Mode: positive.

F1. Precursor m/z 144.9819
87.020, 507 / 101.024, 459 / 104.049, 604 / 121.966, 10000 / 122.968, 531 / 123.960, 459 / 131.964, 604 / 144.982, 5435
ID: Reads as inorganic or metal-containing ion. Retention time: 740 s.

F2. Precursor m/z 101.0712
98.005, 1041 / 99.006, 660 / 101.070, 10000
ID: Tentative composition C4H9N2O+. Retention time: 741 s.

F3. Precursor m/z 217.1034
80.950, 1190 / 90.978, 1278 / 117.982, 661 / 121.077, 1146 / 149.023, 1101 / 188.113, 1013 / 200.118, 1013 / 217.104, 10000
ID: Reads as inorganic or metal-containing ion. This scan alone may not settle the call. Retention time: 750 s.

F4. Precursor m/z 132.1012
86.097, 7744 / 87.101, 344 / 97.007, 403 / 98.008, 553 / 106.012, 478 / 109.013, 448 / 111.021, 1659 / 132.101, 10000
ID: [M+H]+ of C6H13NO2; a weak lead is Leucine, CC(C)CC(N)C(=O)O or something close to it. Likely class: Carboxylic acids and derivatives. This scan alone may not settle the call. Retention time: 758 s.
Possible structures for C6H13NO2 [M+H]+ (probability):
- Leucine, CC(C)CC(N)C(=O)O: 0.67
- Isoleucine, CCC(C)C(N)C(=O)O: 0.04
- other: 0.29
Peak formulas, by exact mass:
- 132.101: precursor
- 86.097: C5H12N+ (loss of CH2O2)

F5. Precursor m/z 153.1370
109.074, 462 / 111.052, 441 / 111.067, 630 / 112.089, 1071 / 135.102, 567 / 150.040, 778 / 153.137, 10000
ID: Tentative composition C9H17N2+. This scan alone may not settle the call. Retention time: 767 s.

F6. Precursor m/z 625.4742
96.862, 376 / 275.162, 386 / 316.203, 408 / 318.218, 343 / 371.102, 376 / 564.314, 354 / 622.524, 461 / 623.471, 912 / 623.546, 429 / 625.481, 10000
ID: Tentative composition C38H66NaO5+. This ion alone may not settle the call. Retention time: 767 s.

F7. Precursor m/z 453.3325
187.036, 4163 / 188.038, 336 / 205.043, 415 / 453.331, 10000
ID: Tentative composition C30H45O3+. This scan alone may not settle the call. Retention time: 769 s.

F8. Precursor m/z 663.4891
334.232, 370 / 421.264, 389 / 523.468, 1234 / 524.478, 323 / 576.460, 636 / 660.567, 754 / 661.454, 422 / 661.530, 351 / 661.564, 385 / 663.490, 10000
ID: Tentative composition C36H72O8P+. This scan alone may not settle the call. Retention time: 769 s.

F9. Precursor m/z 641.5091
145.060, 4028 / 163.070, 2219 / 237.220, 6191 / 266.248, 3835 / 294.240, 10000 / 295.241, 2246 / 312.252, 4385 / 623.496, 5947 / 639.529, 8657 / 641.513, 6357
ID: Likely formula C36H68N2O7 ([M+H]+, ion C36H69N2O7+). Retention time: 770 s.
Possible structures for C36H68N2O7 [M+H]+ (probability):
- NAGlySer 15:0/16:0, CCCCCCCCCCCCCCC(=O)OC(CCCCCCCC)CCCCCCC(=O)NCC(=O)NC(CO)C(=O)O: 0.30
- CC(C)CCCCCCCCCCCC(=O)OC(CCCCCCCCCCC(C)C)CC(=O)NCC(=O)NC(CO)C(=O)O: 0.20
- Topostin D (D640), CCCCCCCCCCCCCC(CC(=O)NCC(=O)NC(CO)C(=O)O)OC(=O)CCCCCCCCCCCC(C)C: 0.11
- other: 0.39
Peak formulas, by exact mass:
- 641.513: precursor
- 623.496: C36H67N2O6+ (loss of H2O)
- 312.252: C18H34NO3+
- 294.240: C18H32NO2+
- 266.248: C17H32NO+
- 237.220: C16H29O+
- 163.070: C5H11N2O4+
- 145.060: C5H9N2O3+

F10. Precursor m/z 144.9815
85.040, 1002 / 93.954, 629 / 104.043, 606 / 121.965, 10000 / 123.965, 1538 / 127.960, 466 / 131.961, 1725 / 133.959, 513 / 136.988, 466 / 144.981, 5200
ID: Reads as inorganic or metal-containing ion. Retention time: 772 s.

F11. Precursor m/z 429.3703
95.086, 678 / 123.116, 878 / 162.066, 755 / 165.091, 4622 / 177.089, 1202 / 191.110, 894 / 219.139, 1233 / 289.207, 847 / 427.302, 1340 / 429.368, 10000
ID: Tentative composition C29H49O2+. Retention time: 775 s.
Peak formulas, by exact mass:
- 429.368: precursor
- 219.139: C14H19O2+
- 165.091: C10H13O2+
- 123.116: C9H15+
- 95.086: C7H11+

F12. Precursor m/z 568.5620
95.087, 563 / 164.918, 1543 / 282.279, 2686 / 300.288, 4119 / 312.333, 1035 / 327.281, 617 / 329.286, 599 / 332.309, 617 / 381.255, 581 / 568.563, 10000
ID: Ion formula C36H74NO3+; adduct and structure open. This scan alone may not settle the call. Retention time: 775 s.

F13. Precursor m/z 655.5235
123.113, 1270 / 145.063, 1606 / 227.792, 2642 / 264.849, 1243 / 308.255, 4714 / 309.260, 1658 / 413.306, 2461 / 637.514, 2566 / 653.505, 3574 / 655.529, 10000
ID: Tentative composition C37H71N2O7+. Retention time: 783 s.

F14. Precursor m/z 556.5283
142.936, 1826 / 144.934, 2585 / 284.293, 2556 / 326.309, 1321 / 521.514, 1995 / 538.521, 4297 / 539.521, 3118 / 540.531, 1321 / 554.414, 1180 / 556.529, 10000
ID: Tentative composition C34H70NO4+. Retention time: 789 s.

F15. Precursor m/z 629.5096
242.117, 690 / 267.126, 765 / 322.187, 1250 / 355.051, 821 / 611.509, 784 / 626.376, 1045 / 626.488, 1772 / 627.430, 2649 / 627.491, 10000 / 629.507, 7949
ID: Tentative composition C38H70NaO5+. This ion alone may not settle the call. Retention time: 789 s.

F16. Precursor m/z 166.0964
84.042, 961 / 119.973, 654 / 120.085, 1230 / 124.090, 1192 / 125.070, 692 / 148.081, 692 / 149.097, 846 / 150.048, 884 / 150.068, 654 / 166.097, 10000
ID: Tentative composition C8H12N3O+. This scan alone may not settle the call. Retention time: 791 s.

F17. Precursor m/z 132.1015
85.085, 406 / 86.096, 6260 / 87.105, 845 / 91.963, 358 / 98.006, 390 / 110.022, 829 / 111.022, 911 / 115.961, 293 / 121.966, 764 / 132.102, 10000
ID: Likely formula C6H13NO2 ([M+H]+, ion C6H14NO2+). Likely class: Carboxylic acids and derivatives. This scan alone may not settle the call. Retention time: 792 s.
Possible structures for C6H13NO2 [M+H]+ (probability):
- Isoleucine, CCC(C)C(N)C(=O)O: 0.27
- Leucine, CC(C)CC(N)C(=O)O: 0.04
- other: 0.69
Peak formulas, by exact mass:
- 132.102: precursor
- 86.096: C5H12N+ (loss of CH2O2)

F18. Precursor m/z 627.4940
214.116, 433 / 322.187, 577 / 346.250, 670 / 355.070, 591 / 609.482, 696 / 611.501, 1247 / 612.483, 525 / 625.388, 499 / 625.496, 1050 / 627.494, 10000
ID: Tentative composition C40H67O5+. This scan alone may not settle the call. Retention time: 793 s.

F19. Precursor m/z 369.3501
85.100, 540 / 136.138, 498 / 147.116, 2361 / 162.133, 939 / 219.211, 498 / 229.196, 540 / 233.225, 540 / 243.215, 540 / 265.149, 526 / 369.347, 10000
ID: Ion formula C27H45+; adduct and structure open. This scan alone may not settle the call. Retention time: 794 s.

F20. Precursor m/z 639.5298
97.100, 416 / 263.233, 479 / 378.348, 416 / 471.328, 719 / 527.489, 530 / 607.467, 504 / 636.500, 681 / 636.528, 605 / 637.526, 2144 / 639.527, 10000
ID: By mass alone: 97.100 C7H13+. No confident formula. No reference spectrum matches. Retention time: 796 s.

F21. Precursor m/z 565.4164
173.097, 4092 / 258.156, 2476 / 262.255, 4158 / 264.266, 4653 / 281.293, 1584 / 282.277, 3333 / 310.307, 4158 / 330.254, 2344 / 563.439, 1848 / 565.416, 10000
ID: No confident formula. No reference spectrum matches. Retention time: 796 s.

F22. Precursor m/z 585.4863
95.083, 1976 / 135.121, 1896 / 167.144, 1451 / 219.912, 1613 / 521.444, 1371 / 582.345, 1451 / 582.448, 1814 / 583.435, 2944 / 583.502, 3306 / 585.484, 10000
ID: Tentative composition C38H65O4+. This scan alone may not settle the call. Some main peaks are unassigned, so the spectrum may be mixed. Retention time: 797 s.

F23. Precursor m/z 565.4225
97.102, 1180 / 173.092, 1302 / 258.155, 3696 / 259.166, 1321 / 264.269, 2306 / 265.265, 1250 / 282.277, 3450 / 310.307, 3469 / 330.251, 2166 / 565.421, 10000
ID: By mass alone: 97.102 C7H13+. No confident formula. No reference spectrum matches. Retention time: 797 s.

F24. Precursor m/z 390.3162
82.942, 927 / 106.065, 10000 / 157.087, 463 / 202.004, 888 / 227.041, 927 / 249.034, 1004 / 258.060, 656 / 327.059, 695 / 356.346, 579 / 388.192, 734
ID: Candidate ion formulas, none certain: C28H40N+, score 0.39. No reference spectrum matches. Retention time: 799 s.

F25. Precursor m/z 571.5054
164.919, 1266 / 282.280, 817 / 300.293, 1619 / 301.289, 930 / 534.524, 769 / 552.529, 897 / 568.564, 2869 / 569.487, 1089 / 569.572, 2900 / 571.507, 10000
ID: Tentative composition C33H67N2O5+. This ion alone may not settle the call. Retention time: 800 s.

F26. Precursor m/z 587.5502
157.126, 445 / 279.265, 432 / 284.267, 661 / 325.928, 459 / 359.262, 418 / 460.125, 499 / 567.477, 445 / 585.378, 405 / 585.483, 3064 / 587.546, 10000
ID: Ion formula C36H72N2NaO2+; adduct and structure open. This ion alone may not settle the call. Retention time: 801 s.

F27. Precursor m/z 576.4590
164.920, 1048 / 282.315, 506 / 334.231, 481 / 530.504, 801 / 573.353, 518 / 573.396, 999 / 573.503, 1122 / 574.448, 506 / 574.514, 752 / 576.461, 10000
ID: Tentative composition C33H63NNaO5+. This ion alone may not settle the call. Retention time: 806 s.

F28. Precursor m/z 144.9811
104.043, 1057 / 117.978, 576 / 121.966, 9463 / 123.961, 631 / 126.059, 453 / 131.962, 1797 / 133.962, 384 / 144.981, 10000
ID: Tentative composition C2H7ClO3P+. This scan alone may not settle the call. Some main peaks are unassigned, so the spectrum may be mixed. Retention time: 808 s.

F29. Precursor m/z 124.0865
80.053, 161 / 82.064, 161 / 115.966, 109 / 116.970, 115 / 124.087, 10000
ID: Tentative composition C6H10N3+. Retention time: 809 s.

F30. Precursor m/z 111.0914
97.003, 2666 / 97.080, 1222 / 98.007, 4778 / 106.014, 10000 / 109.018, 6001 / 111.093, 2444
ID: Tentative composition C6H11N2+. This scan alone may not settle the call. Some main peaks are unassigned, so the spectrum may be mixed. Retention time: 810 s.

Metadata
Source: Mus musculus
Acquired on: maXis
Preparation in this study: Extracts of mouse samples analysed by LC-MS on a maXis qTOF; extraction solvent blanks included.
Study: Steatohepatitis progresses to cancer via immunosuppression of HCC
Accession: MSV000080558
